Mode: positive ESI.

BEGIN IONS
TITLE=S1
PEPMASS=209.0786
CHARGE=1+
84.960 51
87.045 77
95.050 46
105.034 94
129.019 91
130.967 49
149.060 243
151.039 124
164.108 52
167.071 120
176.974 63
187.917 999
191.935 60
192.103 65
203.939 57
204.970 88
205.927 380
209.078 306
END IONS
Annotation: Composition C9H14NaO4+; not identified further. This ion alone may not settle the call. Much of the strong signal is not assigned to this ion. Observed at 53 s.

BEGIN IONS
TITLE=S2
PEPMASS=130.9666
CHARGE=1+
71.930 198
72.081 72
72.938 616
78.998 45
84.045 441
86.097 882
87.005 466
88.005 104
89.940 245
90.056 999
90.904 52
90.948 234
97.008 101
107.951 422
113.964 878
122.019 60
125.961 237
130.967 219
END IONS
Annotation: Likely iron adduct ion: FeC2H5NO2+. Observed at 54 s.

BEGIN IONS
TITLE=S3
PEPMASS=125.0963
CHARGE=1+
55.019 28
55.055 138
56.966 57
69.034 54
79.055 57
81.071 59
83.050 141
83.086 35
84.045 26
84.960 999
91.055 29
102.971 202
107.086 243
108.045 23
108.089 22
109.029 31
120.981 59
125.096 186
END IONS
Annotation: Ion C8H13O+, likely [M+H]+ of C8H12O; structure open. Much of the strong signal is not assigned to this ion. Observed at 54 s.

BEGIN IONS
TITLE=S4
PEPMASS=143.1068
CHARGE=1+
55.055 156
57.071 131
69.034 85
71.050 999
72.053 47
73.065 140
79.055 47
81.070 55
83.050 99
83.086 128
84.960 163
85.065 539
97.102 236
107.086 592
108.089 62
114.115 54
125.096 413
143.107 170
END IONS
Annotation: Ion C8H15O2+, likely [M+H]+ of C8H14O2; structure open. Observed at 54 s.
Peaks:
- 55.055 C4H7+ (loss of C4H8O2)
- 57.071 C4H9+ (loss of C4H6O2)
- 69.034 C4H5O+ (loss of C4H10O)
- 71.050 C4H7O+ (loss of C4H8O)
- 73.065 C4H9O+ (loss of C4H6O)
- 79.055 C6H7+ (loss of C2H8O2)
- 81.070 C6H9+ (loss of C2H6O2)
- 83.050 C5H7O+ (loss of C3H8O)
- 83.086 C6H11+ (loss of C2H4O2)
- 85.065 C5H9O+ (loss of C3H6O)
- 97.102 C7H13+ (loss of CH2O2)
- 107.086 C8H11+ (loss of 2 H2O)
- 125.096 C8H13O+ (loss of H2O)
- 143.107 precursor

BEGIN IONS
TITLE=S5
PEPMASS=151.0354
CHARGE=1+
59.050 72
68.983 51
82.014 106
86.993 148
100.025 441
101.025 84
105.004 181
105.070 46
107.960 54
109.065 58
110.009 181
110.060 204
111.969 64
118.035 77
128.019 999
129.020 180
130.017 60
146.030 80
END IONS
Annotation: Likely magnesium adduct ion: MgC5H7N2O2+. Observed at 54 s.

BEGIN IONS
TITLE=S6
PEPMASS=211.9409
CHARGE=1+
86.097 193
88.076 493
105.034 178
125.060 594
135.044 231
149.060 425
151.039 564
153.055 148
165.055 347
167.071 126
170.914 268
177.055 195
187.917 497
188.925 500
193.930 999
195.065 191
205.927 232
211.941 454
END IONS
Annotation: Likely inorganic or metal-containing ion. This scan alone may not settle the call. Observed at 55 s.

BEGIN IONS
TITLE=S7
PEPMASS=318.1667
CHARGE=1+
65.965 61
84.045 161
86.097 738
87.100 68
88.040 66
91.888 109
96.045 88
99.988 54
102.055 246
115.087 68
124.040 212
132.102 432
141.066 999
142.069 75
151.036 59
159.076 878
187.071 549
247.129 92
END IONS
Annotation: Tentatively Gly-Glu-Leu, CC(C)CC(NC(=O)C(CCC(=O)O)NC(=O)CN)C(=O)O or a related isomer (C13H23N3O6, [M+H]+). Class: Carboxylic acids and derivatives. Observed at 55 s.
Peaks:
- 84.045 C4H6NO+
- 86.097 C5H12N+
- 88.040 C3H6NO2+
- 96.045 C5H6NO+
- 102.055 C4H8NO2+
- 115.087 C5H11N2O+
- 124.040 C6H6NO2+ (loss of C7H18N2O4)
- 132.102 C6H14NO2+ (loss of C7H10N2O4)
- 141.066 C6H9N2O2+ (loss of C7H15NO4)
- 151.036 C3H7N2O5+ (loss of C10H17NO)
- 159.076 C6H11N2O3+ (loss of C7H13NO3)
- 187.071 C7H11N2O4+ (loss of C6H13NO2)
- 247.129 C10H19N2O5+ (loss of C3H5NO)
Possible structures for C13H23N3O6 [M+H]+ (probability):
- Gly-Glu-Leu, CC(C)CC(NC(=O)C(CCC(=O)O)NC(=O)CN)C(=O)O: 0.33
- Gly-Glu-Ile, CCC(C)C(NC(=O)C(CCC(=O)O)NC(=O)CN)C(=O)O: 0.09
- something else: 0.58

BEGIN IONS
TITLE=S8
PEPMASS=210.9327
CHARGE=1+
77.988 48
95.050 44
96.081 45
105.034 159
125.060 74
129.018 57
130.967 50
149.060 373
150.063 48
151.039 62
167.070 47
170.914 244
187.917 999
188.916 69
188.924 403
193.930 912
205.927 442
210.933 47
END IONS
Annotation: Likely inorganic or metal-containing ion. Observed at 55 s.

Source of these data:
Source: Homo sapiens
Mass spectrometer: Q Exactive
Study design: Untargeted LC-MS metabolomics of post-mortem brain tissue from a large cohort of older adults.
Sample metadata: material: brain tissue
Project: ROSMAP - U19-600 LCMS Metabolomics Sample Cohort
